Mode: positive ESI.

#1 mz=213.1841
83.0834:0.14 / 95.0851:0.21 C7H11+ / 96.0890:0.10 / 97.0639:0.12 C6H9O+ / 97.1001:0.31 C7H13+ / 105.0729:0.19 / 107.0835:0.17 / 109.1012:0.13 C8H13+ / 111.0780:0.22 / 139.1015:0.13 / 163.1483:1.00 C12H19+ / 167.1407:0.13 / 181.1577:0.97 C12H21O+ / 213.1865:0.40 precursor
-> Tentatively the lipid FA 12:1 methyl ester (C13H24O2, [M+H]+). Retention time: 6.9 min.

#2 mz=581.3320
255.2307:0.15 C16H31O2+ / 256.2339:0.02 / 501.3741:1.00 C26H54NaO7+ / 502.3777:0.27 / 503.3833:0.04
-> Ion C26H54NaO10S+, likely [M+Na]+ of C26H54O10S; structure open. Class: Organic sulfuric acids and derivatives. Retention time: 7.0 min.
Candidates for C26H54O10S [M+Na]+, with the chance of each: CCCCCCCCCCCCCCOCCOCCOCCOCCOCCOCCOS(=O)(=O)O, p=46% | other, p=54%

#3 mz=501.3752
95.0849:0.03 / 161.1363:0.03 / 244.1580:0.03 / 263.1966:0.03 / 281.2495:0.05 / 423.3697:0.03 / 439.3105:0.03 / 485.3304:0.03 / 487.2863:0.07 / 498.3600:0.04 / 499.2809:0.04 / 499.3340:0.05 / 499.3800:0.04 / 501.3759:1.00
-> Best ion formula, uncertain: C26H54NaO7+. This ion alone may not settle the call. Retention time: 7.0 min.

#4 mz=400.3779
89.0653:0.01 / 107.0685:0.06 / 108.0702:0.03 / 119.0847:0.01 / 166.0884:0.03 / 173.1277:0.01 / 189.0201:0.02 / 296.1242:0.01 / 311.2933:1.00 C20H39O2+ / 312.2968:0.19 / 313.2986:0.04 / 382.3591:0.02 / 398.2740:0.02 / 400.3768:0.99 precursor
-> Best ion formula, uncertain: C24H50NO3+. This scan alone may not settle the call. Retention time: 7.2 min.
Candidates for C24H50NO3 [M]+, with the chance of each: 2-hydroxyethyl-dimethyl-(2-octadecanoyloxyethyl)azanium, CCCCCCCCCCCCCCCCCC(=O)OCC[N+](C)(C)CCO, p=33% | other, p=67%

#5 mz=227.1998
81.0687:0.11 C6H9+ / 95.0875:0.18 / 109.1002:0.21 C8H13+ / 127.1121:0.15 C8H15O+ / 163.1447:0.72 / 164.1461:0.15 / 177.1645:0.68 C13H21+ / 181.1585:0.94 C12H21O+ / 182.1591:0.22 / 195.1736:0.38 C13H23O+ / 196.1794:0.13 / 199.1617:0.11 / 209.1473:0.15 / 227.1990:1.00 precursor
-> Ion C14H27O2+, likely [M+H]+ of C14H26O2; structure open. Retention time: 7.2 min.

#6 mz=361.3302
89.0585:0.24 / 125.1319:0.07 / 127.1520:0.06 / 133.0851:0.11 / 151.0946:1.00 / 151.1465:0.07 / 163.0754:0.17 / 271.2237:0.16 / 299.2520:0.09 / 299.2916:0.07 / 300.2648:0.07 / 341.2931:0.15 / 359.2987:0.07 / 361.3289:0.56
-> Ion C21H45O4+, likely [M+H]+ of C21H44O4; structure open. Retention time: 7.3 min.

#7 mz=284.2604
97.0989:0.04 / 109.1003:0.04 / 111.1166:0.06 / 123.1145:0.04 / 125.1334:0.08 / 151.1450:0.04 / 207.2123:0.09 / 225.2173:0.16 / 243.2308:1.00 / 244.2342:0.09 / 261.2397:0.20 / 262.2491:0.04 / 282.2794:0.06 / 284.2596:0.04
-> Fragments with one fitting formula: 125.1334 C9H17+, 111.1166 C8H15+. Retention time: 7.3 min.

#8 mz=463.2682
121.1024:0.01 / 149.0602:0.01 / 153.0816:0.01 / 159.1175:0.01 / 163.0705:0.01 / 177.1356:0.01 / 329.2143:0.01 / 365.3029:0.01 / 383.3123:1.00 C21H44NaO4+ / 384.3154:0.25 / 385.3129:0.02 / 405.3183:0.01 / 461.3397:0.03 / 463.2713:0.23 precursor
-> Likely 2-[2-(2-pentadecoxyethoxy)ethoxy]ethyl hydrogen sulfate, CCCCCCCCCCCCCCCOCCOCCOCCOS(=O)(=O)O or a close isomer (C21H44O7S, [M+Na]+). Class: Organic sulfuric acids and derivatives. Retention time: 7.3 min.
Candidates for C21H44O7S [M+Na]+, with the chance of each: 2-[2-(2-pentadecoxyethoxy)ethoxy]ethyl hydrogen sulfate, CCCCCCCCCCCCCCCOCCOCCOCCOS(=O)(=O)O, p=71% | other, p=29%

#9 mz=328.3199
95.0850:0.01 C7H11+ / 109.0988:0.01 / 111.1151:0.01 / 137.1322:0.01 C10H17+ / 267.2646:0.01 / 281.2430:0.01 / 309.2737:0.01 / 310.3096:0.02 C20H40NO+ / 311.2944:0.06 C20H39O2+ / 312.2961:0.01 / 326.2756:0.01 / 328.3203:1.00 precursor
-> The ion is C20H42NO2+. This scan alone may not settle the call. Retention time: 7.5 min.
Candidates for C20H38O2 [M+NH4]+, with the chance of each: oleyl acetate, CCCCCCCCC=CCCCCCCCCOC(C)=O, p=8% | 13E-Octadecenyl acetate, CCCCC=CCCCCCCCCCCCCOC(C)=O, p=3% | other, p=89%

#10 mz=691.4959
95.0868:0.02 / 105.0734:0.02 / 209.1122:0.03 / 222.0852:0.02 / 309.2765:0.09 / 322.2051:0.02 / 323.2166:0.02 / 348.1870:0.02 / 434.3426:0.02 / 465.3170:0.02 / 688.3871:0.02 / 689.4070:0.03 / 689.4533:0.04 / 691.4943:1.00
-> The ion is C35H72NaO11+. This ion alone may not settle the call. Retention time: 7.6 min.

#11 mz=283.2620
97.0996:0.30 C7H13+ / 109.1001:0.19 C8H13+ / 111.1171:0.26 C8H15+ / 135.1165:0.24 C10H15+ / 163.1484:0.27 / 167.1425:0.16 C11H19O+ / 195.1719:0.24 / 199.1674:0.37 C12H23O2+ / 209.1871:0.23 / 213.1838:0.24 C13H25O2+ / 247.2416:0.54 C18H31+ / 265.2538:1.00 C18H33O+ / 266.2503:0.17 / 283.2632:0.49 precursor
-> Ion C18H35O2+, likely [M+H]+ of C18H34O2; structure open. Retention time: 7.7 min.

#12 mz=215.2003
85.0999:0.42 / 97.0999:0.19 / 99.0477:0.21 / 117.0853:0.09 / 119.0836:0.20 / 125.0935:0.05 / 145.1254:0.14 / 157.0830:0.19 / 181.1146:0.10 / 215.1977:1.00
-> Fragments with one fitting formula: 97.0999 C7H13+, 85.0999 C6H13+. Retention time: 7.9 min.

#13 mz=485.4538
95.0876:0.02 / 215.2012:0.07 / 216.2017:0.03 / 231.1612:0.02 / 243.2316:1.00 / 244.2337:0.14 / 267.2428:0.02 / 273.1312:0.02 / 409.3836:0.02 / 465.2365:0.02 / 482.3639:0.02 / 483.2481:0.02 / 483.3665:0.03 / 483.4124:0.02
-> Possibly a dimer of the ion at 243.2316. Candidate ion formulas, none certain: C30H61O4+ (score 0.35, explains 39%). Retention time: 7.9 min.

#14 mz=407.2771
95.0856:0.05 C7H11+ / 105.0338:0.13 C7H5O+ / 127.0751:0.06 C7H11O2+ / 136.0822:0.03 / 149.0582:0.55 C9H9O2+ / 153.0908:0.04 C9H13O2+ / 171.1105:0.04 / 235.1659:0.03 / 241.0550:0.04 / 241.2153:1.00 C15H29O2+ / 242.2182:0.13 / 257.1862:0.06 / 315.1993:0.05 / 405.3053:0.07
-> Best ion formula, uncertain: C24H39O5+. Retention time: 8.0 min.

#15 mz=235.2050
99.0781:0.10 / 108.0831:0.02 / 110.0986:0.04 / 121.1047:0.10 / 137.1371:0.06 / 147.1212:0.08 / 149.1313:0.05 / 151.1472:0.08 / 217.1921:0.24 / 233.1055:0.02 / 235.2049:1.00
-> The ion is C16H27O+. May be an in-source fragment. Retention time: 8.0 min.

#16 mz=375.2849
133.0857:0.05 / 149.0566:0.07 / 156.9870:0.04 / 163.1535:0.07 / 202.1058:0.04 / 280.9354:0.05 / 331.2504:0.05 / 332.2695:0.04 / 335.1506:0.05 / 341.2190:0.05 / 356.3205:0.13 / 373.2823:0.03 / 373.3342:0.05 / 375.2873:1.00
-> Best ion formula, uncertain: C22H40NaO3+. This ion alone may not settle the call. Retention time: 8.0 min.

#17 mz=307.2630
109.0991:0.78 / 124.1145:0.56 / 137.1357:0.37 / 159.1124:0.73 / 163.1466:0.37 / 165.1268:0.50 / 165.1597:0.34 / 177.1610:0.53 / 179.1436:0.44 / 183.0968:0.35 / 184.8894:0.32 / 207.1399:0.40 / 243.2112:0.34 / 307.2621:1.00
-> Best ion formula, uncertain: C18H36NaO2+. This ion alone may not settle the call. Retention time: 8.2 min.

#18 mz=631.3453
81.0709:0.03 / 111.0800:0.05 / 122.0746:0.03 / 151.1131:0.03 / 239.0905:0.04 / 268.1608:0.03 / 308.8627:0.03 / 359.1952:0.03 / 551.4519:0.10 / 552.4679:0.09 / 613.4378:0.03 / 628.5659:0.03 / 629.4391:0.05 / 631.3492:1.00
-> Fragments with one fitting formula: 81.0709 C6H9+. Retention time: 8.2 min.

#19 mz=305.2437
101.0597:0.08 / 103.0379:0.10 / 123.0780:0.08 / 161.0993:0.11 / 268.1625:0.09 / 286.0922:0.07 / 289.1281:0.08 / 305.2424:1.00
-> The ion is C18H34NaO2+. This ion alone may not settle the call. Retention time: 8.4 min.

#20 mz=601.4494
245.1996:0.07 / 273.1884:1.00 C15H29O2S+ / 274.1916:0.16 / 275.1865:0.08 C14H27O5+ / 291.1923:0.05 C18H27O3+ / 311.2556:0.42 C19H35O3+ / 312.2617:0.08 / 313.2696:0.05 / 347.2262:0.14 C18H35O4S+ / 348.2274:0.07 / 583.4390:0.56 C34H63O5S+ / 584.4449:0.22 / 585.4539:0.06 / 601.4441:0.18 precursor
-> Best ion formula, uncertain: C34H65O6S+. Retention time: 8.4 min.

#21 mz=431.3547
101.0587:0.14 C5H9O2+ / 139.1114:0.13 C9H15O+ / 147.1133:0.16 / 155.1010:0.18 / 163.1469:0.14 C12H19+ / 165.1327:0.15 / 187.1332:0.15 C10H19O3+ / 217.1229:0.24 / 357.3183:0.21 C22H45OS+ / 385.3132:1.00 C23H45O2S+ / 386.3164:0.51 / 429.1823:0.17 / 429.2810:0.22 / 431.3554:0.76 precursor
-> Best ion formula, uncertain: C25H51O3S+. Retention time: 8.5 min.

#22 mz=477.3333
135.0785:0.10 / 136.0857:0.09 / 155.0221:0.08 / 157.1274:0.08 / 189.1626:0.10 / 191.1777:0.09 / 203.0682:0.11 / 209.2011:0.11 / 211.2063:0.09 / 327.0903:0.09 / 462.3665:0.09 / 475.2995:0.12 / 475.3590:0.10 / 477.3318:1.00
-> Not annotated. Retention time: 8.5 min.

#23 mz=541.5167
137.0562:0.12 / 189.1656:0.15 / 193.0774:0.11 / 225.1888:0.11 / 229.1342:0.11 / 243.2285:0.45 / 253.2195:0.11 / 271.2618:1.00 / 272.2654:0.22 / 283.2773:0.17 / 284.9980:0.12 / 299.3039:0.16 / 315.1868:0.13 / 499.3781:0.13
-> Best ion formula, uncertain: C34H69O4+. Much of the strong signal is not assigned to this ion. Retention time: 8.6 min.

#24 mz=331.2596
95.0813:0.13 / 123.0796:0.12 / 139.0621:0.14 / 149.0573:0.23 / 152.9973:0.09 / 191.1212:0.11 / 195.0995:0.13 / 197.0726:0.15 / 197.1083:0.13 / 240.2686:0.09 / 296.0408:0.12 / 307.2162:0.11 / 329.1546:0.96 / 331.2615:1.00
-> Best ion formula, uncertain: C20H36NaO2+. This ion alone may not settle the call. Retention time: 8.6 min.

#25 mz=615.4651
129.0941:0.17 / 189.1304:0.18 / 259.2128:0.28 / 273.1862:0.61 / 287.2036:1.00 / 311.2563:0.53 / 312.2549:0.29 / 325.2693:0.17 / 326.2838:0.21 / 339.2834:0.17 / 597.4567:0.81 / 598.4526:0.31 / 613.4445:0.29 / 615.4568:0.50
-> Neutral losses: H2O to 597.4567. Retention time: 8.6 min.

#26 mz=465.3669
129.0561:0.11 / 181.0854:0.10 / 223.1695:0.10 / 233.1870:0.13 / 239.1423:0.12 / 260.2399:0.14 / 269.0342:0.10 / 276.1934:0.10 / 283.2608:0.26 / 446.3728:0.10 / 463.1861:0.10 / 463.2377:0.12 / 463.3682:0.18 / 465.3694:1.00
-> Best ion formula, uncertain: C30H50NaO2+. This ion alone may not settle the call. Retention time: 8.7 min.

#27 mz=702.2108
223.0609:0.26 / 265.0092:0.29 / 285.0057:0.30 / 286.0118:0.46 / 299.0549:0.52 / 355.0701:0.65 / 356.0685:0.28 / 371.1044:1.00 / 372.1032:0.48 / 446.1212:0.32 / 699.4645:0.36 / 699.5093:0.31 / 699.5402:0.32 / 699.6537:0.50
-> Reads as siloxane background ion. This scan alone may not settle the call. Retention time: 8.7 min.

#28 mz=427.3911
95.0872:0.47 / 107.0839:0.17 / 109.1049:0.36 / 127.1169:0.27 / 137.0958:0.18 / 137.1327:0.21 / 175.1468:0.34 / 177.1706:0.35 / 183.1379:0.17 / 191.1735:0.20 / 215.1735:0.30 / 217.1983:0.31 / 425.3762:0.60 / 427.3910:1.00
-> Best ion formula, uncertain: C30H51O+. Retention time: 8.8 min.

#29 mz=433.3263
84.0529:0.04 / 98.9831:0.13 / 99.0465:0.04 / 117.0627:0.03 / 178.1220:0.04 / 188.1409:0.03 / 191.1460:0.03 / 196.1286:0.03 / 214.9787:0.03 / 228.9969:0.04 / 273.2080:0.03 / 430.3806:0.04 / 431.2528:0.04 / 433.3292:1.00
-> Best ion formula, uncertain: C25H46NaO4+. This ion alone may not settle the call. Retention time: 8.8 min.

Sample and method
Source: Homo sapiens
Mass spectrometer: maXis
Preparation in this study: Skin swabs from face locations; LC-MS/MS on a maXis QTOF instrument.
This injection: time: day 1, 8 hours after first use; treatment: Colgate facial cleanser; material: facial skin swab
Dataset: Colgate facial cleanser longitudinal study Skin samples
